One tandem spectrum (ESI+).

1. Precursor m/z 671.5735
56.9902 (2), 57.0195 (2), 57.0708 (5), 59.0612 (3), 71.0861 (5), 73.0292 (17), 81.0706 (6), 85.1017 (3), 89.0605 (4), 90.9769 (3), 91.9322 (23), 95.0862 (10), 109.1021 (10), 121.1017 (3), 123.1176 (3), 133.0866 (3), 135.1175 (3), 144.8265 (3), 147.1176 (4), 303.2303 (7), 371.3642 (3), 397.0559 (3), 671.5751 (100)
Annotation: The ion is C45H76NaO2+. This scan alone may not settle the call. Confidence 0.94. Eluted at 1045 s.
Assigned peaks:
- 57.0708 C4H9+
- 71.0861 C5H11+
- 73.0292 C3H5O2+
- 81.0706 C6H9+
- 85.1017 C6H13+
- 95.0862 C7H11+
- 109.1021 C8H13+
- 121.1017 C9H13+
- 123.1176 C9H15+
- 135.1175 C10H15+
- 147.1176 C11H15+
- 303.2303 C18H32NaO2+
- 671.5751 precursor

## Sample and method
Organism: Homo sapiens
Acquired on: Q-Exactive
Preparation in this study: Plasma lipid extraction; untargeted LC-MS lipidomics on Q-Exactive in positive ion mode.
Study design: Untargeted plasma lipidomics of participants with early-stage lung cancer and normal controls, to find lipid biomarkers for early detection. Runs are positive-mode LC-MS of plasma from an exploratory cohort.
Method: positive mode LC-MS, Q-Exactive
Material: plasma
Clinical group: normal control
Study: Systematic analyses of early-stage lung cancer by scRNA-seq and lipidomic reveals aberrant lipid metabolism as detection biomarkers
